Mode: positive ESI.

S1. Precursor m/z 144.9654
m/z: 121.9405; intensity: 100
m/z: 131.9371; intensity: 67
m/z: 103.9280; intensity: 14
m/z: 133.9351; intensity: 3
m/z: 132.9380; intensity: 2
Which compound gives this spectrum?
Likely inorganic or metal-containing ion. (p = 0.80). RT 10.1 min.

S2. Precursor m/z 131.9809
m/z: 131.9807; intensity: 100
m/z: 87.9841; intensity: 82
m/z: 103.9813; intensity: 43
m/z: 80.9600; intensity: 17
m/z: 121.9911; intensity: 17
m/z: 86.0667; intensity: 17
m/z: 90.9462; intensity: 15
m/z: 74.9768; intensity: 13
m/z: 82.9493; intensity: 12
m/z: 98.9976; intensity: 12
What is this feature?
Likely inorganic or metal-containing ion. (p = 0.65). RT 3.8 min.

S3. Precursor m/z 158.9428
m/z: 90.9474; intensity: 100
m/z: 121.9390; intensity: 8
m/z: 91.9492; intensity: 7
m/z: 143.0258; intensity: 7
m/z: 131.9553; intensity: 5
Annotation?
Likely inorganic or metal-containing ion. (p = 0.65). RT 9.7 min.

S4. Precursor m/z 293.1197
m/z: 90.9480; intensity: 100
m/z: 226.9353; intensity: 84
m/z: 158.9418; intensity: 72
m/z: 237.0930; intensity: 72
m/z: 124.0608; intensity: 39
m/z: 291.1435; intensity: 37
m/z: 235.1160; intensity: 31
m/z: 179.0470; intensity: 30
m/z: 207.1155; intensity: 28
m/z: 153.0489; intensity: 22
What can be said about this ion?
Unassigned. RT 9.9 min.

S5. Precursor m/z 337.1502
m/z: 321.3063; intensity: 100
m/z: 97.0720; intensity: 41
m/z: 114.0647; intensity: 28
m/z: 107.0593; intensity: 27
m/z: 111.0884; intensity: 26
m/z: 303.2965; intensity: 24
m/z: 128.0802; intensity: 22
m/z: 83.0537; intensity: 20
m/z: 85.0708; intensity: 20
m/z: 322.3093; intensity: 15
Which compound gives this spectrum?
No confident match or formula. RT 8.6 min.

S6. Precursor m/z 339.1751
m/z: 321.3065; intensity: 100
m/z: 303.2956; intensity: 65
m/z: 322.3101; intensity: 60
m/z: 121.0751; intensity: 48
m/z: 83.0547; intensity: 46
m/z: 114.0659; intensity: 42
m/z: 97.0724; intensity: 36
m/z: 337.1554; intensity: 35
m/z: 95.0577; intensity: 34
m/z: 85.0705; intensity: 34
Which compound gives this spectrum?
Low-mass fragments fit 114.0659 C4H8N3O+. RT 9.1 min.

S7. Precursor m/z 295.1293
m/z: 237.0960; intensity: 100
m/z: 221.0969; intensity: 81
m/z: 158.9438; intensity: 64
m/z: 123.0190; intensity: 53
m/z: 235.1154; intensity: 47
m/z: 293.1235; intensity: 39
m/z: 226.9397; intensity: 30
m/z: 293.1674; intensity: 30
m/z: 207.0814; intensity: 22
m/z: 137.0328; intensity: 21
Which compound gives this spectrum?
Low-mass fragments fit 123.0190 C5H3N2O2+. RT 9.5 min.

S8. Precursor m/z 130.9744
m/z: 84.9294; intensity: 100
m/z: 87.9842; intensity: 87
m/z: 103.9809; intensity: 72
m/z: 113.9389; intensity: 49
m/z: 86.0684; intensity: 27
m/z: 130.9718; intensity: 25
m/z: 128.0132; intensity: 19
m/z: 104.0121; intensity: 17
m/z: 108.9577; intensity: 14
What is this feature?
Likely inorganic or metal-containing ion. (p = 0.65). RT 2.0 min.

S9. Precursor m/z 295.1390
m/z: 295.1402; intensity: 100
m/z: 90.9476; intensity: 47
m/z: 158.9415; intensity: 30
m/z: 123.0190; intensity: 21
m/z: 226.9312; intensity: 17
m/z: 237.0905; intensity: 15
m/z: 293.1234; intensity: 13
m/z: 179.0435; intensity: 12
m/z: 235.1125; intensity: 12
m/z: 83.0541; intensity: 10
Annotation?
Low-mass fragments fit 123.0190 C5H3N2O2+. RT 10.2 min.

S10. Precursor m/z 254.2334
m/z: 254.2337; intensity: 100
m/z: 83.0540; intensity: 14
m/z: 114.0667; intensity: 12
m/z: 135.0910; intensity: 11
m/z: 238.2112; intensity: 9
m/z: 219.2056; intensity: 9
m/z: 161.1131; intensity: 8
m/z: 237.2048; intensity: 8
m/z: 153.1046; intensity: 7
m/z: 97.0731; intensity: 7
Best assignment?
Losses from the precursor: NH3 to 237.2048. RT 6.4 min.

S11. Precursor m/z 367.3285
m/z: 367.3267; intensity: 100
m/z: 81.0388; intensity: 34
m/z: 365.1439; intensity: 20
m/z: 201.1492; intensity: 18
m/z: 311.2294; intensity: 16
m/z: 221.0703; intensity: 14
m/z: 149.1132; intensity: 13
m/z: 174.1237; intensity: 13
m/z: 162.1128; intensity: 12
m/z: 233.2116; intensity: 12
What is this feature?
Low-mass fragments fit 162.1128 C7H16NO3+. RT 7.8 min.

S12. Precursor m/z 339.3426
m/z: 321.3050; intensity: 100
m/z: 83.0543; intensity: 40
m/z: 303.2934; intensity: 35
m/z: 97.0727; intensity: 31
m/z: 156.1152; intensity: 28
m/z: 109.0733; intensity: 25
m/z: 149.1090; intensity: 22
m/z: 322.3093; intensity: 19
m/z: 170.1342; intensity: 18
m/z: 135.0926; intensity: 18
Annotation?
No annotation. RT 9.0 min.

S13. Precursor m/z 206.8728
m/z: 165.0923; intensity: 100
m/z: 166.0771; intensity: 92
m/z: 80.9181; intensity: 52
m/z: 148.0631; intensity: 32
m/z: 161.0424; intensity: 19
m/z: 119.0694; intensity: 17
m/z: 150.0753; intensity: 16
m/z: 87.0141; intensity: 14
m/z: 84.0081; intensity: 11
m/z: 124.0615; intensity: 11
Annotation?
Not annotated. RT 9.4 min.

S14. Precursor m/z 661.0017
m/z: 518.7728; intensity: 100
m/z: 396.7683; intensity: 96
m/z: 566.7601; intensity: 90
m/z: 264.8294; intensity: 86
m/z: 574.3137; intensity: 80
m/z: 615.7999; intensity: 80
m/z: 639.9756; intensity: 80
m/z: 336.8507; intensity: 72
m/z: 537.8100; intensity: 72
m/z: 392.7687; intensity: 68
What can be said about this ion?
Likely inorganic or metal-containing ion. (p = 0.65). RT 2.7 min.

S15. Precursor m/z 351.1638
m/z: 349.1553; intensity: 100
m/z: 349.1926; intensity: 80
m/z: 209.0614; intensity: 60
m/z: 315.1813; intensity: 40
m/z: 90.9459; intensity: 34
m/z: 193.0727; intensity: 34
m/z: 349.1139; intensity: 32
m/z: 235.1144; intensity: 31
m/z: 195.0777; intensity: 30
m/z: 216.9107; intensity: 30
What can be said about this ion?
Unknown. RT 10.1 min.

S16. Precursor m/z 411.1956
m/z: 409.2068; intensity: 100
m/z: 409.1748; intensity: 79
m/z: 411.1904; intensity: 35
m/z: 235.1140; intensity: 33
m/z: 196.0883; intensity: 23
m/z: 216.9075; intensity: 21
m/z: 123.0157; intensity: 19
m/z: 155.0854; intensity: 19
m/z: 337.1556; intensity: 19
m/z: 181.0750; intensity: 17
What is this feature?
Low-mass fragments fit 155.0854 C12H11+. RT 9.9 min.

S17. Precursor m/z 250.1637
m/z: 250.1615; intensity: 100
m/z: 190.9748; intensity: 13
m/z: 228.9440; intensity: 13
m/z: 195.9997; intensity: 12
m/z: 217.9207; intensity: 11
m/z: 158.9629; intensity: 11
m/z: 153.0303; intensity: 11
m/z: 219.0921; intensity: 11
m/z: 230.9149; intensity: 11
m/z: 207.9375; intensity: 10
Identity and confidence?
Tentative composition C15H24NS+. Some main peaks are unassigned, so the spectrum may be mixed. RT 4.3 min.

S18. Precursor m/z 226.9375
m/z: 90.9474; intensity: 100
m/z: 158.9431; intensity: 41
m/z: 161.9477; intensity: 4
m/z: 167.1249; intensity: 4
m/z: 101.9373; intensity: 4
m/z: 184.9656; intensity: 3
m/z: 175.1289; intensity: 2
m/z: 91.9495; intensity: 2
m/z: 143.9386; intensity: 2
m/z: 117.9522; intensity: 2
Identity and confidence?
Likely inorganic or metal-containing ion. (p = 0.80). RT 10.5 min.

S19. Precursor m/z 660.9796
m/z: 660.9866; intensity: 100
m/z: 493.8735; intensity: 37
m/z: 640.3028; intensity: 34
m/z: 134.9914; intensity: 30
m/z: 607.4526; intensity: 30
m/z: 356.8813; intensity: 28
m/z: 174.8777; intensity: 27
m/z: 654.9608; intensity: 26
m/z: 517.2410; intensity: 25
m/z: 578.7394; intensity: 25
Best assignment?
Likely inorganic or metal-containing ion. (p = 0.65). RT 0.6 min.

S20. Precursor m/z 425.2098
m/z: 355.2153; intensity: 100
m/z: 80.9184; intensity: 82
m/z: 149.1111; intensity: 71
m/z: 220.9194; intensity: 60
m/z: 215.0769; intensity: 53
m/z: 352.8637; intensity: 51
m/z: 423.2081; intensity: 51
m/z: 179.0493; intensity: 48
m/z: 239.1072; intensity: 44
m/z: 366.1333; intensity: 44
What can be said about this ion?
Losses from the precursor: C3H9N to 366.1333. RT 6.5 min.

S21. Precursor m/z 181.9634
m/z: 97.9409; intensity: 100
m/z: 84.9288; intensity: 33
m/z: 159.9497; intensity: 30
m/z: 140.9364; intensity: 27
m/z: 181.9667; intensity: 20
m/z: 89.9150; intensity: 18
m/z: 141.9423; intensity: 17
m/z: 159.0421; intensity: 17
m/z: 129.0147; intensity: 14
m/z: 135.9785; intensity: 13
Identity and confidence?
Likely inorganic or metal-containing ion. (p = 0.65). RT 2.8 min.

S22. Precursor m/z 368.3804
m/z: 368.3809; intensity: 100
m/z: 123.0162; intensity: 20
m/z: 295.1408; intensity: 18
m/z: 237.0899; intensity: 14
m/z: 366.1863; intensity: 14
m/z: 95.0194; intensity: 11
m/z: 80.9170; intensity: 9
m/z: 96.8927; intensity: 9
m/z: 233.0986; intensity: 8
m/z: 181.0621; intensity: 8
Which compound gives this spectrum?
No annotation. RT 9.4 min.

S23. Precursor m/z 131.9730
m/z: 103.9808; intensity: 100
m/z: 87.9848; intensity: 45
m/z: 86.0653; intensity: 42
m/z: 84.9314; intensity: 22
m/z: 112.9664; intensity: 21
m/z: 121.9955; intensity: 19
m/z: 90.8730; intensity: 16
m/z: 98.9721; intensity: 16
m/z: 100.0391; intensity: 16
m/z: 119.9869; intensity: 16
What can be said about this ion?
Likely inorganic or metal-containing ion. (p = 0.65). RT 4.2 min.

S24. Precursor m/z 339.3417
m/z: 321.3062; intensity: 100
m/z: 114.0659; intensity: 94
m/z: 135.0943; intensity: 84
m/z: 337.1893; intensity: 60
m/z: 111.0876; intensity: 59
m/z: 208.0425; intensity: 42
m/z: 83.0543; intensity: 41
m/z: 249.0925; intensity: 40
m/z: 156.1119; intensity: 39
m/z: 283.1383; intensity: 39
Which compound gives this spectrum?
Low-mass fragments fit 114.0659 C4H8N3O+. RT 7.9 min.

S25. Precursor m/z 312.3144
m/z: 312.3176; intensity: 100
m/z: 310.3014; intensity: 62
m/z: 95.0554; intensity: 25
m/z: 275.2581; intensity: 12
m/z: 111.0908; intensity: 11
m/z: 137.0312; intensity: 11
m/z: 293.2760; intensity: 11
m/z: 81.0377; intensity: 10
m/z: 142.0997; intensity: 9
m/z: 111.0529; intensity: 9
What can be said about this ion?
Low-mass fragments fit 111.0908 C6H11N2+. RT 7.7 min.

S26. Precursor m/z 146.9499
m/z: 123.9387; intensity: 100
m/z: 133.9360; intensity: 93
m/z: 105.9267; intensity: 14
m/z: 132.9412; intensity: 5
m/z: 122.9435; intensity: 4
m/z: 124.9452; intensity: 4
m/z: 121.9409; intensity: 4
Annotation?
Likely inorganic or metal-containing ion. (p = 0.80). RT 9.7 min.

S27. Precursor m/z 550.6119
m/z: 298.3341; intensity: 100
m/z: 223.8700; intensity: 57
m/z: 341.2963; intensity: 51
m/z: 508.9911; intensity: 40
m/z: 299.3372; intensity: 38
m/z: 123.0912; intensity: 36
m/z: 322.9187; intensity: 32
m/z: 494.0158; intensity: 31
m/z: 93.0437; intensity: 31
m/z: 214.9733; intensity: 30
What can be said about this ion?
Low-mass fragments fit 123.0912 C7H11N2+. RT 8.5 min.

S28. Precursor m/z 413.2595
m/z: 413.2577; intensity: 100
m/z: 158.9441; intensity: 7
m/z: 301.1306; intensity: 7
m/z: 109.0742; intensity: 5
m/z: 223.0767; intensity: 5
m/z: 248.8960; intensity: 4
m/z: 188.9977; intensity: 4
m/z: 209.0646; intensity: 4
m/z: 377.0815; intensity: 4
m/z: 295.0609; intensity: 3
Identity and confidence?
No annotation. RT 8.2 min.

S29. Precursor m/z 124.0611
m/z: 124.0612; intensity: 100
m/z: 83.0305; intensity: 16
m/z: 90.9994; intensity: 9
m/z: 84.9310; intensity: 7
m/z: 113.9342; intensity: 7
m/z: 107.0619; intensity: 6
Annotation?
Tentative composition C3H10NO4+. RT 3.8 min.

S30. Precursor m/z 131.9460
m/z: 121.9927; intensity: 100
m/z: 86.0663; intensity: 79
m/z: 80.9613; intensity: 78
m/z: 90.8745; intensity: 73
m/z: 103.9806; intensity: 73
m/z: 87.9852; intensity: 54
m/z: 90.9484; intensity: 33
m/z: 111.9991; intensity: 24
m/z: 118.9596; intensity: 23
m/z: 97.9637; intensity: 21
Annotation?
Likely inorganic or metal-containing ion. (p = 0.65). RT 3.7 min.

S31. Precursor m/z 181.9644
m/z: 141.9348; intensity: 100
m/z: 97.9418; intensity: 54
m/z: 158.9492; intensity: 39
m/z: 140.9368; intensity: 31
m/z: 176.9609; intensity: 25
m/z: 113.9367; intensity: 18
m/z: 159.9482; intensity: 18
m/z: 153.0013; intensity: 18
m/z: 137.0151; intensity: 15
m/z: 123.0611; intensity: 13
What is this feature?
Likely inorganic or metal-containing ion. (p = 0.65). RT 3.4 min.

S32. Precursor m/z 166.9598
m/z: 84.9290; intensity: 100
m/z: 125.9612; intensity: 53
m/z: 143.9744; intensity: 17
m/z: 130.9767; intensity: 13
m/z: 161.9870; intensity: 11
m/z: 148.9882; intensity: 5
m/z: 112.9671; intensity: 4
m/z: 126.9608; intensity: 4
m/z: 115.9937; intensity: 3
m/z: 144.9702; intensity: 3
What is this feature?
Likely inorganic or metal-containing ion. (p = 0.65). RT 3.2 min.

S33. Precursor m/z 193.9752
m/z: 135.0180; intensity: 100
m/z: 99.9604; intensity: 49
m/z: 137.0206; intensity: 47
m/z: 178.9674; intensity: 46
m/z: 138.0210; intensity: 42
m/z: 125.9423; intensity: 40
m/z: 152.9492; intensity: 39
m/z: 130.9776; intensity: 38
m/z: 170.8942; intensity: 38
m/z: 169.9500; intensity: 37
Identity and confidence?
Likely inorganic or metal-containing ion. (p = 0.65). RT 2.2 min.

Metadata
Acquired on: maXis
Sample metadata: run type: blank
Project: 20200205 FecalKit LCMS Evaluation
Tags: fecal, swabs
